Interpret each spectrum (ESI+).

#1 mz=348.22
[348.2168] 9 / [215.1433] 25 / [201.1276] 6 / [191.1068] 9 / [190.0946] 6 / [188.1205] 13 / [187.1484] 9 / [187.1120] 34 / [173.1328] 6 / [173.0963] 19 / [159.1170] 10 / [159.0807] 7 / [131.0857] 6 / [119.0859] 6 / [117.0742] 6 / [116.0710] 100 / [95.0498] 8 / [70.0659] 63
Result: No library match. No formula scored well. Fragments with one fitting formula: 159.1170 C12H15+, 131.0857 C10H11+, 119.0859 C9H11+, 116.0710 C5H10NO2+, 95.0498 C6H7O+, 70.0659 C4H8N+. Commonly read as 70.0659 (proline immonium), though other structures fit. Elutes at 1765 s.

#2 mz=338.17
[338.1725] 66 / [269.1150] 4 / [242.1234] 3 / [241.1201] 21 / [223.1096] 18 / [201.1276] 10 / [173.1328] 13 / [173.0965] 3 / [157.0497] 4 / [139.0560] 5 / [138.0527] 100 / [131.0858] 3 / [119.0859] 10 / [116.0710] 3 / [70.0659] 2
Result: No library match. No formula scored well. Fragments with one fitting formula: 119.0859 C9H11+. Elutes at 1766 s.

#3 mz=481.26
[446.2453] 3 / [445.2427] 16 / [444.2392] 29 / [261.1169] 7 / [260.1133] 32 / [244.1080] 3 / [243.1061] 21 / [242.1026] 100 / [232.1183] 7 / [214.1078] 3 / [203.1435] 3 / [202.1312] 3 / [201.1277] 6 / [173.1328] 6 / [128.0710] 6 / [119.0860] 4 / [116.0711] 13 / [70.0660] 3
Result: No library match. No formula scored well. Fragments with one fitting formula: 128.0710 C6H10NO2+, 116.0711 C5H10NO2+. Elutes at 1767 s.

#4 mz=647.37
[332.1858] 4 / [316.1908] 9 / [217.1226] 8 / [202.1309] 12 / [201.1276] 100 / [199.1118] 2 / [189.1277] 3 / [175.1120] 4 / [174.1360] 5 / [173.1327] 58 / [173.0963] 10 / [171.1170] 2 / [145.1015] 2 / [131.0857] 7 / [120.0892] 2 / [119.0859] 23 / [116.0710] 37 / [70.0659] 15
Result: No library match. No formula scored well. Fragments with one fitting formula: 131.0857 C10H11+, 119.0859 C9H11+, 116.0710 C5H10NO2+, 70.0659 C4H8N+. Commonly read as 70.0659 (proline immonium), though other structures fit. Elutes at 1767 s.

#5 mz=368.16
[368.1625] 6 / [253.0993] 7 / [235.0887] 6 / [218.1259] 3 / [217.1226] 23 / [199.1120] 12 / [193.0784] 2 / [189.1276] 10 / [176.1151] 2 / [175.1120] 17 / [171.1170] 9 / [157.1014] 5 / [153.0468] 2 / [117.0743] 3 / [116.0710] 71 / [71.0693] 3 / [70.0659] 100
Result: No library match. No formula scored well. Fragments with one fitting formula: 171.1170 C13H15+, 116.0710 C5H10NO2+, 70.0659 C4H8N+. Commonly read as 70.0659 (proline immonium), though other structures fit. Elutes at 1767 s.

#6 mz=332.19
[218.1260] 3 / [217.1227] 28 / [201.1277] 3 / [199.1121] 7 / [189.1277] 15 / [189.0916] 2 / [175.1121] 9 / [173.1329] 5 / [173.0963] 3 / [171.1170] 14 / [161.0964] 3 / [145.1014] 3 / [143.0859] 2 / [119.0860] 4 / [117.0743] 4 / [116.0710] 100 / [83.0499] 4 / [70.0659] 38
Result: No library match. No formula scored well. Fragments with one fitting formula: 171.1170 C13H15+, 116.0710 C5H10NO2+, 70.0659 C4H8N+. Commonly read as 70.0659 (proline immonium), though other structures fit. Elutes at 1767 s.

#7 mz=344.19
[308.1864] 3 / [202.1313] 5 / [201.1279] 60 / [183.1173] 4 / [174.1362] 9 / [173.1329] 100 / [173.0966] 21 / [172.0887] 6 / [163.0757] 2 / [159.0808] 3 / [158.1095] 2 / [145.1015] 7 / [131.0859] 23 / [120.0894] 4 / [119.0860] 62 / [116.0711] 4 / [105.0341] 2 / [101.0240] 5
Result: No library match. No formula scored well. Fragments with one fitting formula: 145.1015 C11H13+, 131.0859 C10H11+, 119.0860 C9H11+. Elutes at 1768 s.

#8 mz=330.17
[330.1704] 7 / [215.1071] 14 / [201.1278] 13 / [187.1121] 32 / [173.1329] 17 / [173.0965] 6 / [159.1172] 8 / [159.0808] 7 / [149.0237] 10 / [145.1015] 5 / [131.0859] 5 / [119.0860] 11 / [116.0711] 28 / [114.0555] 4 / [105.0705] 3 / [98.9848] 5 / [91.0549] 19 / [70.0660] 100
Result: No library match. No formula scored well. Fragments with one fitting formula: 159.1172 C12H15+, 131.0859 C10H11+, 119.0860 C9H11+, 116.0711 C5H10NO2+, 91.0549 C7H7+, 70.0660 C4H8N+. Commonly read as 91.0549 (benzyl or tropylium), 70.0660 (proline immonium), though other structures fit. Elutes at 1768 s.

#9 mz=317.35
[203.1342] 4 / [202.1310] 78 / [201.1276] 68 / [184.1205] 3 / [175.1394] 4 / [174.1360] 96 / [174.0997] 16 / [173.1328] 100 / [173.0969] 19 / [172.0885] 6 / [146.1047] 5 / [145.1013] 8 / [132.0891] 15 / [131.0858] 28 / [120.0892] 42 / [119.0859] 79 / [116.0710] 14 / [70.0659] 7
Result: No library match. No formula scored well. Fragments with one fitting formula: 116.0710 C5H10NO2+, 70.0659 C4H8N+. Elutes at 1768 s.

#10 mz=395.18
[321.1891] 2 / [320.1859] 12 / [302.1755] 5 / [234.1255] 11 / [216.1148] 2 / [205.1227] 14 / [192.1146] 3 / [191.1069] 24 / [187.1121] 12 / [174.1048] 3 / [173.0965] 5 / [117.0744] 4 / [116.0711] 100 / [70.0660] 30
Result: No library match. No formula scored well. Fragments with one fitting formula: 116.0711 C5H10NO2+, 70.0660 C4H8N+. Commonly read as 70.0660 (proline immonium), though other structures fit. Elutes at 1768 s.

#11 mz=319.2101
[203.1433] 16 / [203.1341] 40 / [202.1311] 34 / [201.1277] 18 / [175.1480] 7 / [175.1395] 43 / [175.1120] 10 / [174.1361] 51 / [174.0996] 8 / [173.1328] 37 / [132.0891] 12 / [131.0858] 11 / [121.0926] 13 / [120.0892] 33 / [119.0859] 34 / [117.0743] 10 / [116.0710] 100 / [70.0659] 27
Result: The ion is C19H28NO3+. Class: Carboxylic acids and derivatives. The selected precursor is its M+1 isotope peak. (p = 0.91). Elutes at 1769 s.

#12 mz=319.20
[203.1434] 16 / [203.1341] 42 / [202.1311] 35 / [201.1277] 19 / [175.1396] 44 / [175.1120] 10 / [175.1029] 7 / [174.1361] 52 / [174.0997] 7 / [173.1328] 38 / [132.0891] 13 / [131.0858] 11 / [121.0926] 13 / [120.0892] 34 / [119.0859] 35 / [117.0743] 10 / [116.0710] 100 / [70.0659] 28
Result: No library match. No formula scored well. Fragments with one fitting formula: 131.0858 C10H11+, 119.0859 C9H11+, 116.0710 C5H10NO2+, 70.0659 C4H8N+. Commonly read as 70.0659 (proline immonium), though other structures fit. Elutes at 1769 s.

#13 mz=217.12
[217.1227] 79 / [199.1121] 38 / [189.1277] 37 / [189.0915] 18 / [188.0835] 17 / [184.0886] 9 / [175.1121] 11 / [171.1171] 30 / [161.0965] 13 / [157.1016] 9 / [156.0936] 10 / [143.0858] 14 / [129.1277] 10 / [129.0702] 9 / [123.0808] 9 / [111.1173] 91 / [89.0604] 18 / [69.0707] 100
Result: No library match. No formula scored well. Fragments with one fitting formula: 143.0858 C11H11+, 129.1277 C8H17O+, 123.0808 C8H11O+, 111.1173 C8H15+, 89.0604 C4H9O2+, 69.0707 C5H9+. Commonly read as 89.0604 (polyethylene glycol unit), though other structures fit. Elutes at 1770 s.

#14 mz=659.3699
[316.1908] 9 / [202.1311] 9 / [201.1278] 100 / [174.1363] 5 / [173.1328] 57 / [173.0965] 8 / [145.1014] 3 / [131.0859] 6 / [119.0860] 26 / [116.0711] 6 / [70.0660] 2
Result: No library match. No formula scored well. Fragments with one fitting formula: 131.0859 C10H11+, 119.0860 C9H11+, 116.0711 C5H10NO2+. Elutes at 1770 s.

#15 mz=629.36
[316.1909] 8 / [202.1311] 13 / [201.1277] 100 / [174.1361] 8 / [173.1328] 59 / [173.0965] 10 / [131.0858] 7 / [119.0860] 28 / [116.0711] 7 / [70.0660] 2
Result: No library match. No formula scored well. Fragments with one fitting formula: 131.0858 C10H11+, 119.0860 C9H11+, 116.0711 C5H10NO2+. Elutes at 1770 s.

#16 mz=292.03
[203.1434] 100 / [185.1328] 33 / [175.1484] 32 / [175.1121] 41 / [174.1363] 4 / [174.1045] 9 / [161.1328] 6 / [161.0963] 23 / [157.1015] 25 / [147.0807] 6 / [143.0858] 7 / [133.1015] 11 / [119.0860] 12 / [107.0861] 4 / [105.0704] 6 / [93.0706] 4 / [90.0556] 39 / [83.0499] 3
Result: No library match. No formula scored well. Fragments with one fitting formula: 90.0556 C3H8NO2+. Elutes at 1771 s.

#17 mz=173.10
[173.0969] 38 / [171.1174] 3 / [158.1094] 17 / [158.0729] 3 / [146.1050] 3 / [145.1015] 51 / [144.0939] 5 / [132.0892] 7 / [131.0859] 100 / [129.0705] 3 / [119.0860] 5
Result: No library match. No formula scored well. Elutes at 1771 s.

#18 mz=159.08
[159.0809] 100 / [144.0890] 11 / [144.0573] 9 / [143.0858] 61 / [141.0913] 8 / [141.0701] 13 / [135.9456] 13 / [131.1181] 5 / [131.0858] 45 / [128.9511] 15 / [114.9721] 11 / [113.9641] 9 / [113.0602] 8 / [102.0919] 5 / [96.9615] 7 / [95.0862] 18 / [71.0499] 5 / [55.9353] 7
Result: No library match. No formula scored well. Fragments with one fitting formula: 143.0858 C11H11+, 141.0701 C11H9+, 131.0858 C10H11+, 95.0862 C7H11+, 71.0499 C4H7O+. Elutes at 1771 s.

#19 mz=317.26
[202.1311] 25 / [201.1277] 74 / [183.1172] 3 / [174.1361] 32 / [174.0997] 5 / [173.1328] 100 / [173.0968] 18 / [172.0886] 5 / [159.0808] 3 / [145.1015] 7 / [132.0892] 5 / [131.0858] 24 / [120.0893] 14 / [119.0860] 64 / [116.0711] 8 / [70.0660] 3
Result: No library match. No formula scored well. Fragments with one fitting formula: 145.1015 C11H13+, 131.0858 C10H11+, 119.0860 C9H11+, 116.0711 C5H10NO2+. Elutes at 1772 s.

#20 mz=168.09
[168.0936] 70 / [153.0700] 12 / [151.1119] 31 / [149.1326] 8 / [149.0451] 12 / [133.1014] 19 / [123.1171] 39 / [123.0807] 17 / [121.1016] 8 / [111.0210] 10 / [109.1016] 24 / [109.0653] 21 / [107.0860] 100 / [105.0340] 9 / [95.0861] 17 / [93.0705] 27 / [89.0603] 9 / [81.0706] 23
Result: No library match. No formula scored well. Fragments with one fitting formula: 133.1014 C10H13+, 123.0807 C8H11O+, 109.0653 C7H9O+, 107.0860 C8H11+, 95.0861 C7H11+, 93.0705 C7H9+. Elutes at 1772 s.

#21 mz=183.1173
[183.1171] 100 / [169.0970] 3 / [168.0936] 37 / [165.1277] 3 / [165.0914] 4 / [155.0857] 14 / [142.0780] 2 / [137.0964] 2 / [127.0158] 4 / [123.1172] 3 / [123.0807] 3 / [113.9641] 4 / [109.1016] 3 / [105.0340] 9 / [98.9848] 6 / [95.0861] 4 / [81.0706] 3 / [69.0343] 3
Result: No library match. No formula scored well. Fragments with one fitting formula: 155.0857 C12H11+. Elutes at 1772 s.

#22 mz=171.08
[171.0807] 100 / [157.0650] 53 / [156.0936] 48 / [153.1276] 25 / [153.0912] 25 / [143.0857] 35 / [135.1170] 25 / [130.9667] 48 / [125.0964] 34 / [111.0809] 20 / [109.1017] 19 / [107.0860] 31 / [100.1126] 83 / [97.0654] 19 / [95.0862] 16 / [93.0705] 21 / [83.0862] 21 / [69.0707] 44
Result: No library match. No formula scored well. Fragments with one fitting formula: 143.0857 C11H11+, 109.1017 C8H13+, 107.0860 C8H11+, 97.0654 C6H9O+, 95.0862 C7H11+, 93.0705 C7H9+, 83.0862 C6H11+, 69.0707 C5H9+. Elutes at 1773 s.

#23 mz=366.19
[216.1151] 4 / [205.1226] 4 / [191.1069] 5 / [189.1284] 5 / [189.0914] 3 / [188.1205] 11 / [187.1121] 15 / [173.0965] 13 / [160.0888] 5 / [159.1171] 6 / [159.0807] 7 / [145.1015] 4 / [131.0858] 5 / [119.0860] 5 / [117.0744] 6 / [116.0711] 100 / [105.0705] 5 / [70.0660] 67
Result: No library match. No formula scored well. Fragments with one fitting formula: 159.1171 C12H15+, 116.0711 C5H10NO2+, 70.0660 C4H8N+. Commonly read as 70.0660 (proline immonium), though other structures fit. Elutes at 1773 s.

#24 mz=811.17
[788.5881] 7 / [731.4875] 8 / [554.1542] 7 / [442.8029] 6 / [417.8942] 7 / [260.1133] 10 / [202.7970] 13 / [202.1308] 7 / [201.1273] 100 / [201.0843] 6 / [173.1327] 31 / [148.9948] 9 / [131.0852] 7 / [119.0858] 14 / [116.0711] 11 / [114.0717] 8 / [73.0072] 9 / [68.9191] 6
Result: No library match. No formula scored well. Fragments with one fitting formula: 119.0858 C9H11+, 116.0711 C5H10NO2+. Elutes at 1773 s.

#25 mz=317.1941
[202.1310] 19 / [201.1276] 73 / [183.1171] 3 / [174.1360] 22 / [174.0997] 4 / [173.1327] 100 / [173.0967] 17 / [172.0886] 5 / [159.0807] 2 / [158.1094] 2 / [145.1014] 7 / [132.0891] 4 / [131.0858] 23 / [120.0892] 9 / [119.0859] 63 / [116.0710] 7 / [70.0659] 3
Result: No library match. No formula scored well. Fragments with one fitting formula: 145.1014 C11H13+, 131.0858 C10H11+, 119.0859 C9H11+, 116.0710 C5H10NO2+. Elutes at 1774 s.

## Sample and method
Sample origin: Aspergillus aculeatus
Mass spectrometer: Q Exactive
Data set: FAC-MS A terreus
Accession: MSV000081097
